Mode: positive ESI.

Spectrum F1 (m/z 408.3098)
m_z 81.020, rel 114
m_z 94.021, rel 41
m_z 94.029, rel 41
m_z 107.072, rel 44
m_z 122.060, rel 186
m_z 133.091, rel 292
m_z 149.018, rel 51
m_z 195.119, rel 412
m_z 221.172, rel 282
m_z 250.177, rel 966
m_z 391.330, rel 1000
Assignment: Tentative composition C24H42NO4+. Much of the strong signal is not assigned to this ion. It comes off at 34.4 min.

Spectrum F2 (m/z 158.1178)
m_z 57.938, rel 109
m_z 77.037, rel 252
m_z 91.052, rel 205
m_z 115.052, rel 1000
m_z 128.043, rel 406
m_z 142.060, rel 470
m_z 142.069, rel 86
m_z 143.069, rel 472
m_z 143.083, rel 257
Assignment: Tentative composition C8H16NO2+. It comes off at 34.9 min.

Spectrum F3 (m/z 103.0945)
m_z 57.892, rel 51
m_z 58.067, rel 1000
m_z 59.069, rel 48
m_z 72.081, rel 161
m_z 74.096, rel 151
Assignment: Unassigned. It comes off at 35.3 min.

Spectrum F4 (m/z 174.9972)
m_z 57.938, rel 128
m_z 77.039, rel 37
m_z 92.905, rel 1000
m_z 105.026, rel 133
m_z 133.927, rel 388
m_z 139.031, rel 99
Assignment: Reads as inorganic or metal-containing ion. (p = 0.80). It comes off at 35.5 min.

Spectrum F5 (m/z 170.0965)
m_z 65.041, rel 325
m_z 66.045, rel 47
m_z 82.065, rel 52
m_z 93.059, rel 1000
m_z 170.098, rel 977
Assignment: Ion formula C12H12N+; adduct and structure open. Much of the strong signal is not assigned to this ion. It comes off at 34.7 min.

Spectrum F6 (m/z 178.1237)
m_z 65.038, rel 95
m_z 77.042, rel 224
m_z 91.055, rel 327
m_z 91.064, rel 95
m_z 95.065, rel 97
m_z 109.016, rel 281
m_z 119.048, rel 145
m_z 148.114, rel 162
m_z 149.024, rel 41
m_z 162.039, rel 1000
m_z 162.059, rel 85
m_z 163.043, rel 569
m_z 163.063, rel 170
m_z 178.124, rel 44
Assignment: Neutral losses: CH2O to 148.114. Small ions: 91.055 C7H7+, 65.038 C5H5+. It comes off at 35.3 min.

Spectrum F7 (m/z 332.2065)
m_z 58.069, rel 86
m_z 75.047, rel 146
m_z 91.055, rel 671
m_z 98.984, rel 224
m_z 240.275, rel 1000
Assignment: Tentative composition C16H30NO6+. The call may need more than this one scan. It comes off at 35.0 min.

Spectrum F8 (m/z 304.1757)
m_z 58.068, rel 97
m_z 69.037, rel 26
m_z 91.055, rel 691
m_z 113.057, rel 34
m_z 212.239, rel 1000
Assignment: Tentative composition C14H26NO6+. The call may need more than this one scan. It comes off at 35.2 min.

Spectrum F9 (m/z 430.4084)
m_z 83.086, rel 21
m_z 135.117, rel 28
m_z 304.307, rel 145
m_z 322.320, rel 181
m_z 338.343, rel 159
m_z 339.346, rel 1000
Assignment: Ion formula C25H53N2O3+; adduct and structure open. What was isolated is the M+1 isotope of that ion. It comes off at 34.5 min.

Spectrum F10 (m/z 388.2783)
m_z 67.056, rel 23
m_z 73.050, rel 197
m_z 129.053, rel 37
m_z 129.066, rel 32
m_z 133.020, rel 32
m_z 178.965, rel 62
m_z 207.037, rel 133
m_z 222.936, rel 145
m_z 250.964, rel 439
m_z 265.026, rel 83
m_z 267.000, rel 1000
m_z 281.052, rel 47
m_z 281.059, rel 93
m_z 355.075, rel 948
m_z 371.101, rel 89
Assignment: Reads as siloxane background ion. (p = 0.95). It comes off at 35.7 min.

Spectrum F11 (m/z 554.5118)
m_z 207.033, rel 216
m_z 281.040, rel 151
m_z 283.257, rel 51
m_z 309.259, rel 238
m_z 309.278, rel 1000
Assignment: Tentative composition C34H68NO4+. A better scan would help confirm this. (p = 0.76). It comes off at 34.5 min.
Assigned peaks: 309.278 C20H37O2+

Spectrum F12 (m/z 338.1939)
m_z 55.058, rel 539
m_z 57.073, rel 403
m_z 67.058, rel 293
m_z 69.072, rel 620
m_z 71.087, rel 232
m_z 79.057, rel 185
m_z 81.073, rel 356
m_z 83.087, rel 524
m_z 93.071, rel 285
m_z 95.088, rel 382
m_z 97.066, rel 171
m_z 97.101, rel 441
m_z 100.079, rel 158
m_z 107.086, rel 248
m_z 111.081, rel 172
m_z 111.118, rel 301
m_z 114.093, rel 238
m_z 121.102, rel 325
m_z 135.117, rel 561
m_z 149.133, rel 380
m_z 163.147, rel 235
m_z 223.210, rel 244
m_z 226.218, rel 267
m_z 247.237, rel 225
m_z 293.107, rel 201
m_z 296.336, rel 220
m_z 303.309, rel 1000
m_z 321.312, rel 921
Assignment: Small ions: 149.133 C11H17+, 135.117 C10H15+, 121.102 C9H13+, 107.086 C8H11+, 97.101 C7H13+, 97.066 C6H9O+, 93.071 C7H9+, 71.087 C5H11+. It comes off at 34.5 min.

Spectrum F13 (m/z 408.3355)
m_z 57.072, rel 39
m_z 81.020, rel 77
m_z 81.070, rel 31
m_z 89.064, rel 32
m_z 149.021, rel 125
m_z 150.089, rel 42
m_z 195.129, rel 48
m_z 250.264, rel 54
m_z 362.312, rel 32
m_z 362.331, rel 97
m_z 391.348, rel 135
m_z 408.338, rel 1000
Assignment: Neutral losses: CH2O2 to 362.331. Small ions: 81.070 C6H9+. It comes off at 34.4 min.

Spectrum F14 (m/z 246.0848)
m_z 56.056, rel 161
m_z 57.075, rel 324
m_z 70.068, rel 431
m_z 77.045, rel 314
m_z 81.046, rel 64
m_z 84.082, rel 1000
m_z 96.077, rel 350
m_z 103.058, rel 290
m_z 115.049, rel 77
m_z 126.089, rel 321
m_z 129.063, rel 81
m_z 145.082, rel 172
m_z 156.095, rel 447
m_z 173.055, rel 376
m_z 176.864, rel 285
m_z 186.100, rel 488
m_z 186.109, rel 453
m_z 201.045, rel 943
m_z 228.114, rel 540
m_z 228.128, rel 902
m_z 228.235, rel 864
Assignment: Small ions: 173.055 C6H9N2O4+, 84.082 C5H10N+. It comes off at 34.6 min.

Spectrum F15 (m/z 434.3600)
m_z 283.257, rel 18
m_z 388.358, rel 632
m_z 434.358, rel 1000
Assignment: C25H49NNaO3+; most likely C25H49NO3 as [M+Na]+. No structure assigned. Another ion of the same compound would help confirm this. (p = 0.82). It comes off at 35.6 min.
Assigned peaks: 388.358 C24H47NNaO+ | 434.358 C25H49NNaO3+ (precursor)

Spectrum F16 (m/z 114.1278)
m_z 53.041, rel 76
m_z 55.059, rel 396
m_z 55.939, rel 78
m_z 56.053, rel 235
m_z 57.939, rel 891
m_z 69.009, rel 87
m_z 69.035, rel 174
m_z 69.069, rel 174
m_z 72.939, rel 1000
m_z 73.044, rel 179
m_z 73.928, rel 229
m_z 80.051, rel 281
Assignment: Ion formula C7H16N+; adduct and structure open. It comes off at 35.3 min.

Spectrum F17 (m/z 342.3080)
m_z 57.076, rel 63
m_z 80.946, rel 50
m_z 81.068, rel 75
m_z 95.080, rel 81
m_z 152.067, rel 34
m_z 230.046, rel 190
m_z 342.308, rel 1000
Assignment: Ion formula C21H41O3+; adduct and structure open. What was isolated is the M+1 isotope of that ion. It comes off at 35.4 min.

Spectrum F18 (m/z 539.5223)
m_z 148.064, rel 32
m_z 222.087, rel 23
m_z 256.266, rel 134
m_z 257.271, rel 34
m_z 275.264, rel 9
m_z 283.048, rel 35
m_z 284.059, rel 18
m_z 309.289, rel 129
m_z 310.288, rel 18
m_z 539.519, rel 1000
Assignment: Tentative composition C34H68NO3+. What was isolated is the M+1 isotope of that ion. It comes off at 34.4 min.

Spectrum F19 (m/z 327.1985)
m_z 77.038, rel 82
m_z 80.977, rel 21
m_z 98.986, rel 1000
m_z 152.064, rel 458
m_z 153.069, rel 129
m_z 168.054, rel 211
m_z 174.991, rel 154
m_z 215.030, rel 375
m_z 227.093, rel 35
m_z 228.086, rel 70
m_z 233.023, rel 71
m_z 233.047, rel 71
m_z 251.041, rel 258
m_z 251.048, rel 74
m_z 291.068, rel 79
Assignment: Tentative composition C14H31O8+. The call may need more than this one scan. Much of the strong signal is not assigned to this ion. It comes off at 35.1 min.

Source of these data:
Source given for the study: vinegar
Acquired on: Agilent 5977B,  TripleTOF5600
Material: commercial vinegar
Study: Comprehensive Metabolomic Comparison of Five Cereal Vinegars Using Non-Targeted and Chemical Isotope Labeling LC-MS Analysis
Tags: GC-MS, LC-MS
